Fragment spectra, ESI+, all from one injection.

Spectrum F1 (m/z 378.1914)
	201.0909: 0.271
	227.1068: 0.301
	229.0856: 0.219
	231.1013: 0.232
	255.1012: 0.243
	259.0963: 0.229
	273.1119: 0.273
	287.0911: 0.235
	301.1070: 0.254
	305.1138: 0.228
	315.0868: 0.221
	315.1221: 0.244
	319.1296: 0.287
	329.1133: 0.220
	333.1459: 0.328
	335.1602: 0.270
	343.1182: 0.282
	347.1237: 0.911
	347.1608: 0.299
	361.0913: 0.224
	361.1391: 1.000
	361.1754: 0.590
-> Tentative composition C20H28NO6+. Some main peaks are unassigned, so the spectrum may be mixed. It comes off at 211 s.

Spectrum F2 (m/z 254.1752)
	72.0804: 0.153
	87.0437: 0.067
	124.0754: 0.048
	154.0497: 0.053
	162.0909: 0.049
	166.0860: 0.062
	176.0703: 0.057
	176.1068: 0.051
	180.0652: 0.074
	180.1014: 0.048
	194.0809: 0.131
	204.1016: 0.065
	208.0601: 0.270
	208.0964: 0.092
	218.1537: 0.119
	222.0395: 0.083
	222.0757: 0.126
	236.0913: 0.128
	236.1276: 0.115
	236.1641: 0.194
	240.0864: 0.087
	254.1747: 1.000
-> The ion is C14H24NO3+. This scan alone may not settle the call. It comes off at 188 s.

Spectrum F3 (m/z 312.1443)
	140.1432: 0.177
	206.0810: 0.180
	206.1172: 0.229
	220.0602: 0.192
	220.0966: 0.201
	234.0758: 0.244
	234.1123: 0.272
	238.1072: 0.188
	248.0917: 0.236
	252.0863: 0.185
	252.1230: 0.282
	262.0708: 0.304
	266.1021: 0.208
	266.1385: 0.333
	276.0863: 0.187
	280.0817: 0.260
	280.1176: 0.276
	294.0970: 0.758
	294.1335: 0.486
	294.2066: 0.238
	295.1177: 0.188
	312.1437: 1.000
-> Ion C15H22NO6+, likely [M+H]+ of C15H21NO6; structure open. It comes off at 205 s.
Fragment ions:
- 312.1437 C15H22NO6+ (precursor)
- 295.1177 C15H19O6+ (loss of NH3)
- 294.1335 C15H20NO5+ (loss of H2O)
- 280.1176 C14H18NO5+ (loss of CH4O)
- 266.1385 C14H20NO4+ (loss of CH2O2)
- 266.1021 C13H16NO5+ (loss of C2H6O)
- 252.1230 C13H18NO4+ (loss of C2H4O2)
- 252.0863 C12H14NO5+ (loss of C3H8O)
- 248.0917 C13H14NO4+ (loss of C2H8O2)
- 238.1072 C12H16NO4+ (loss of C3H6O2)
- 234.1123 C13H16NO3+ (loss of C2H6O3)
- 234.0758 C12H12NO4+ (loss of C3H10O2)
- 220.0966 C12H14NO3+ (loss of C3H8O3)
- 206.1172 C12H16NO2+ (loss of C3H6O4)
- 206.0810 C11H12NO3+ (loss of C4H10O3)
- 140.1432 C9H18N+ (loss of C6H4O6)
Structure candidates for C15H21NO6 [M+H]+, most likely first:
- Domoic acid, CC(=CC=CC(C)C(=O)O)C1CNC(C(=O)O)C1CC(=O)O 20%
- not listed 80%

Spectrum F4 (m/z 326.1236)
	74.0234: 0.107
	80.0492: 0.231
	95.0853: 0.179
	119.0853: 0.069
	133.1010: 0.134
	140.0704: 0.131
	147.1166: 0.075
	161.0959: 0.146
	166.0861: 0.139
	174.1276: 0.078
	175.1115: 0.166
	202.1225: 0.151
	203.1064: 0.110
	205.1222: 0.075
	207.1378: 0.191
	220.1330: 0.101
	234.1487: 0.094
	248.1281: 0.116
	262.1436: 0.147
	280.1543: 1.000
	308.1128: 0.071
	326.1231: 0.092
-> Ion C15H20NO7+, likely [M+H]+ of C15H19NO7; structure open. It comes off at 226 s.
Fragment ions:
- 326.1231 C15H20NO7+ (precursor)
- 308.1128 C15H18NO6+ (loss of H2O)
- 248.1281 C14H18NO3+ (loss of CH2O4)
- 220.1330 C13H18NO2+ (loss of C2H2O5)
- 207.1378 C13H19O2+ (loss of C2HNO5)
- 205.1222 C13H17O2+ (loss of C2H3NO5)
- 203.1064 C13H15O2+ (loss of C2H5NO5)
- 202.1225 C13H16NO+ (loss of C2H4O6)
- 175.1115 C12H15O+ (loss of C3H5NO6)
- 174.1276 C12H16N+ (loss of C3H4O7)
- 166.0861 C9H12NO2+ (loss of C6H8O5)
- 161.0959 C11H13O+ (loss of C4H7NO6)
- 147.1166 C11H15+ (loss of C4H5NO7)
- 140.0704 C7H10NO2+ (loss of C8H10O5)
- 133.1010 C10H13+ (loss of C5H7NO7)
- 119.0853 C9H11+
- 95.0853 C7H11+
- 80.0492 C5H6N+
- 74.0234 C2H4NO2+
Structure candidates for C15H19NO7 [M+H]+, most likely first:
- O=C(O)CCCC(NC(Cc1ccc(O)cc1)C(=O)O)C(=O)O 12%
- not listed 88%

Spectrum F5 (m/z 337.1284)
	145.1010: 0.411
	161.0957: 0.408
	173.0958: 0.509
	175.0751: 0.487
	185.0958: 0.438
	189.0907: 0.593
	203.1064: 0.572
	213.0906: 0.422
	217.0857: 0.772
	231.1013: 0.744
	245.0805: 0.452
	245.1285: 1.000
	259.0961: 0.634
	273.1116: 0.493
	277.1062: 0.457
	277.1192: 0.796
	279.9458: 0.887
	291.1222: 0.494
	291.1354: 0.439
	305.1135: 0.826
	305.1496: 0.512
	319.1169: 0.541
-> Ion C17H21O7+, likely [M+H]+ of C17H20O7; structure open. It comes off at 252 s.
Fragment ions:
- 319.1169 C17H19O6+ (loss of H2O)
- 291.1222 C16H19O5+ (loss of CH2O2)
- 277.1062 C15H17O5+ (loss of C2H4O2)
- 273.1116 C16H17O4+ (loss of CH2O2 + H2O)
- 259.0961 C15H15O4+ (loss of C2H6O3)
- 245.0805 C14H13O4+ (loss of C3H8O3)
- 231.1013 C14H15O3+ (loss of C3H6O4)
- 217.0857 C13H13O3+ (loss of C4H8O4)
- 213.0906 C14H13O2+ (loss of C3H8O5)
- 203.1064 C13H15O2+ (loss of C4H6O5)
- 189.0907 C12H13O2+ (loss of C5H8O5)
- 185.0958 C13H13O+ (loss of C4H8O6)
- 175.0751 C11H11O2+ (loss of C6H10O5)
- 173.0958 C12H13O+ (loss of C5H8O6)
- 161.0957 C11H13O+ (loss of C6H8O6)
- 145.1010 C11H13+ (loss of C6H8O7)

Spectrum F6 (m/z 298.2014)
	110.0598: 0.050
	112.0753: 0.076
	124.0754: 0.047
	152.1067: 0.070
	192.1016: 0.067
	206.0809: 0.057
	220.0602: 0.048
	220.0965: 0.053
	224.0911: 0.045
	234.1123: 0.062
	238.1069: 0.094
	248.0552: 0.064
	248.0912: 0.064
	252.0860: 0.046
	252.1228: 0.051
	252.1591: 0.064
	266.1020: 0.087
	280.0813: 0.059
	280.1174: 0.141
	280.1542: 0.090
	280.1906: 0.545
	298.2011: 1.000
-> Tentative composition C16H28NO4+. It comes off at 185 s.

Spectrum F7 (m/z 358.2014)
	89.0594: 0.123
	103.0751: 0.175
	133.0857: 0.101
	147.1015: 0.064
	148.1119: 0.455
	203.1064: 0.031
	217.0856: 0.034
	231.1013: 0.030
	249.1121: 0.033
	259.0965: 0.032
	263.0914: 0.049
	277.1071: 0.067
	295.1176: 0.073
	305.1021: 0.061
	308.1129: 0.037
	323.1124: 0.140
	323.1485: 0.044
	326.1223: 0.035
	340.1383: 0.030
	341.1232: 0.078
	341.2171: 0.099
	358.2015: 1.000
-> Tentative composition C21H28NO4+. It comes off at 220 s.
Fragment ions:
- 358.2015 C21H28NO4+ (precursor)
- 259.0965 C15H15O4+ (loss of C6H13N)
- 249.1121 C14H17O4+ (loss of C7H11N)
- 231.1013 C14H15O3+ (loss of C7H13NO)
- 217.0856 C13H13O3+ (loss of C8H15NO)
- 203.1064 C13H15O2+ (loss of C8H13NO2)
- 148.1119 C10H14N+
- 147.1015 C7H15O3+
- 103.0751 C5H11O2+

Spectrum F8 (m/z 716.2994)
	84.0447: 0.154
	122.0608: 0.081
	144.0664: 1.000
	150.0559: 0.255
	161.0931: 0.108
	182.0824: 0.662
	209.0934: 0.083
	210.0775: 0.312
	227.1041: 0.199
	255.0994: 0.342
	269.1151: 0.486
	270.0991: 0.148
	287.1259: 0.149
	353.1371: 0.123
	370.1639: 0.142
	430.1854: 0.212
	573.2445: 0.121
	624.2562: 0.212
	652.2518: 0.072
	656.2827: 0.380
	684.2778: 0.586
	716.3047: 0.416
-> Tentative composition C30H46N5O15+. It comes off at 245 s.

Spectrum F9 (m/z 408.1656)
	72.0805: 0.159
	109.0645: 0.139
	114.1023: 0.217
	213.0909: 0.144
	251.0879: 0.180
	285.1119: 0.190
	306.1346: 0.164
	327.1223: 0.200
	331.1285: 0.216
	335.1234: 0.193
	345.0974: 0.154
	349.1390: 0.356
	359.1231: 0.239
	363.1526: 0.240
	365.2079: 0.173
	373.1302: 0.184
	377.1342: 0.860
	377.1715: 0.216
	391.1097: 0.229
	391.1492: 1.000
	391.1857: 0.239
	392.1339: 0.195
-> Ion C20H26NO8+, likely [M+NH4]+ of C20H22O8; structure open. It comes off at 215 s.

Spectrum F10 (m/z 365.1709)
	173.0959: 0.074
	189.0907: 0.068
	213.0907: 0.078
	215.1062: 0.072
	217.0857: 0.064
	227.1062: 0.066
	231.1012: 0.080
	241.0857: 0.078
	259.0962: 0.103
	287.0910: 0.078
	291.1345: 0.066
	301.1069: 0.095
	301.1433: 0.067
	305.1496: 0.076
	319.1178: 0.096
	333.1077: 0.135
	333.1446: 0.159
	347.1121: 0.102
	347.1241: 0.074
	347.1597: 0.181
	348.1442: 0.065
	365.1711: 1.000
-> Tentative composition C18H25N2O6+. It comes off at 236 s.
Fragment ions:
- 365.1711 C18H25N2O6+ (precursor)
- 348.1442 C18H22NO6+ (loss of NH3)
- 347.1597 C18H23N2O5+ (loss of H2O)
- 333.1446 C17H21N2O5+ (loss of CH4O)
- 319.1178 C17H19O6+ (loss of CH6N2)
- 305.1496 C16H21N2O4+ (loss of C2H4O2)
- 301.1069 C17H17O5+ (loss of CH8N2O)
- 291.1345 C15H19N2O4+ (loss of C3H6O2)
- 287.0910 C16H15O5+ (loss of C2H10N2O)
- 259.0962 C15H15O4+ (loss of C3H10N2O2)
- 241.0857 C15H13O3+ (loss of C3H12N2O3)
- 231.1012 C14H15O3+ (loss of C4H10N2O3)
- 227.1062 C15H15O2+ (loss of C3H10N2O4)
- 217.0857 C13H13O3+ (loss of C5H12N2O3)
- 215.1062 C14H15O2+ (loss of C4H10N2O4)
- 213.0907 C14H13O2+ (loss of C4H12N2O4)
- 189.0907 C12H13O2+ (loss of C6H12N2O4)
- 173.0959 C12H13O+ (loss of C6H12N2O5)
Structure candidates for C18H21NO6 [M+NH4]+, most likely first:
- Naproxcinod, COc1ccc2cc(C(C)C(=O)OCCCCO[N+](=O)[O-])ccc2c1 24%
- not listed 76%

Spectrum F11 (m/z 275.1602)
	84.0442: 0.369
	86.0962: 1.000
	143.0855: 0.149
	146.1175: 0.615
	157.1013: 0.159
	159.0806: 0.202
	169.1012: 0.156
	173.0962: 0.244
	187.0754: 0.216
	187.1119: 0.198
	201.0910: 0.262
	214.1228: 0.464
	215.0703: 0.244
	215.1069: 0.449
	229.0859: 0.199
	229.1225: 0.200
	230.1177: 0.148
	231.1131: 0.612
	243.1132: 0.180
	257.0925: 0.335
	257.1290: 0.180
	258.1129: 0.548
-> Ion C12H23N2O5+, likely [M+H]+ of C12H22N2O5; structure open. It comes off at 214 s.

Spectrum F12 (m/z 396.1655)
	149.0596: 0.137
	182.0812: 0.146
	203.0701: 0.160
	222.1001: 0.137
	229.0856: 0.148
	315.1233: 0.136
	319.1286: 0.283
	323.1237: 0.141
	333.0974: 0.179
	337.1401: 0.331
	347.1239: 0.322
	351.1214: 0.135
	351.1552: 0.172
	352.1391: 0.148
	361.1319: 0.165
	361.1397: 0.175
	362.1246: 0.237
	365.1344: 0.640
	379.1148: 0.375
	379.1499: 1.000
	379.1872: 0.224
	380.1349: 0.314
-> Ion C19H26NO8+, likely [M+NH4]+ of C19H22O8; structure open. It comes off at 183 s.

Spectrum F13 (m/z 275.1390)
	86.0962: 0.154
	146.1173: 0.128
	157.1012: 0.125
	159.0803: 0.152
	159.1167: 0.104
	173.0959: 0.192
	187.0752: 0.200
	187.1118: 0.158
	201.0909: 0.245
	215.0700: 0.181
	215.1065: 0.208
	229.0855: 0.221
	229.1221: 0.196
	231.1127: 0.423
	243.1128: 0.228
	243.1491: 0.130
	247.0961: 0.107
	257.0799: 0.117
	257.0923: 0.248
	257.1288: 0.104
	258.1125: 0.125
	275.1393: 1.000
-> Tentative composition C15H19N2O3+. It comes off at 215 s.
Fragment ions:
- 275.1393 C15H19N2O3+ (precursor)
- 258.1125 C15H16NO3+ (loss of NH3)
- 257.1288 C15H17N2O2+ (loss of H2O)
- 243.1128 C14H15N2O2+ (loss of CH4O)
- 231.1127 C13H15N2O2+ (loss of C2H4O)
- 229.0855 C14H13O3+ (loss of CH6N2)
- 215.1065 C14H15O2+ (loss of CH4N2O)
- 215.0700 C13H11O3+ (loss of C2H8N2)
- 201.0909 C13H13O2+ (loss of C2H6N2O)
- 187.1118 C13H15O+ (loss of C2H4N2O2)
- 187.0752 C12H11O2+ (loss of C3H8N2O)
- 173.0959 C12H13O+ (loss of C3H6N2O2)
- 159.1167 C12H15+ (loss of C3H4N2O3)
- 159.0803 C11H11O+ (loss of C4H8N2O2)
- 157.1012 C12H13+ (loss of C3H6N2O3)
- 86.0962 C5H12N+ (loss of C10H7NO3)

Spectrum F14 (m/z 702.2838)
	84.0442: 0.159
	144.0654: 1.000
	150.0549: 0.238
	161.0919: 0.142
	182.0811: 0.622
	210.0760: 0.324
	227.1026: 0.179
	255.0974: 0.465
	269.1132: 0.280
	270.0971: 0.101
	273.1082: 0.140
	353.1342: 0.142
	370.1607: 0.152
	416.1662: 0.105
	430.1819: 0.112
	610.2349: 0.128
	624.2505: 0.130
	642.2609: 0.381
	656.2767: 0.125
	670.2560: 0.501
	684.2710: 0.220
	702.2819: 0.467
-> Tentative composition C29H44N5O15+. It comes off at 216 s.
Fragment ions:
- 702.2819 C29H44N5O15+ (precursor)
- 684.2710 C29H42N5O14+ (loss of H2O)
- 670.2560 C28H40N5O14+ (loss of CH4O)
- 656.2767 C28H42N5O13+ (loss of CH2O2)
- 642.2609 C27H40N5O13+ (loss of C2H4O2)
- 624.2505 C27H38N5O12+ (loss of C2H6O3)
- 610.2349 C26H36N5O12+ (loss of C3H8O3)
- 430.1819 C18H28N3O9+
- 416.1662 C17H26N3O9+
- 370.1607 C16H24N3O7+
- 353.1342 C16H21N2O7+
- 273.1082 C11H17N2O6+
- 269.1132 C12H17N2O5+
- 255.0974 C11H15N2O5+
- 227.1026 C10H15N2O4+
- 210.0760 C10H12NO4+
- 182.0811 C9H12NO3+
- 161.0919 C6H13N2O3+
- 150.0549 C8H8NO2+
- 144.0654 C6H10NO3+
- 84.0442 C4H6NO+

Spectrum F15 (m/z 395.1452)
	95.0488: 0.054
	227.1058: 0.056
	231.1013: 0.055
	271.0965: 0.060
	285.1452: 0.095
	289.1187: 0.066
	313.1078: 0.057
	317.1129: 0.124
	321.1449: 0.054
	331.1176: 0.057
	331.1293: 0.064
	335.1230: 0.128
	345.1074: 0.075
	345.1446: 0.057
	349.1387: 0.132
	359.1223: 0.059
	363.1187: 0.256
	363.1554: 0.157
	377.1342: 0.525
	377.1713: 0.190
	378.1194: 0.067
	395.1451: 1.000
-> Ion C18H23N2O8+, likely [M+H]+ of C18H22N2O8; structure open. It comes off at 192 s.
Fragment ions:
- 395.1451 C18H23N2O8+ (precursor)
- 377.1342 C18H21N2O7+ (loss of H2O)
- 363.1187 C17H19N2O7+ (loss of CH4O)
- 359.1223 C18H19N2O6+ (loss of 2 H2O)
- 349.1387 C17H21N2O6+ (loss of CH2O2)
- 345.1074 C17H17N2O6+ (loss of CH6O2)
- 335.1230 C16H19N2O6+ (loss of C2H4O2)
- 331.1293 C17H19N2O5+ (loss of CH2O2 + H2O)
- 321.1449 C16H21N2O5+ (loss of C2H2O3)
- 317.1129 C16H17N2O5+ (loss of C2H6O3)
- 289.1187 C15H17N2O4+ (loss of C3H6O4)
- 271.0965 C16H15O4+ (loss of C2H8N2O4)
- 231.1013 C14H15O3+ (loss of C4H8N2O5)
- 227.1058 C15H15O2+ (loss of C3H8N2O6)
- 95.0488 C6H7O+

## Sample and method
Mass spectrometer: Orbitrap Fusion Lumos
Method: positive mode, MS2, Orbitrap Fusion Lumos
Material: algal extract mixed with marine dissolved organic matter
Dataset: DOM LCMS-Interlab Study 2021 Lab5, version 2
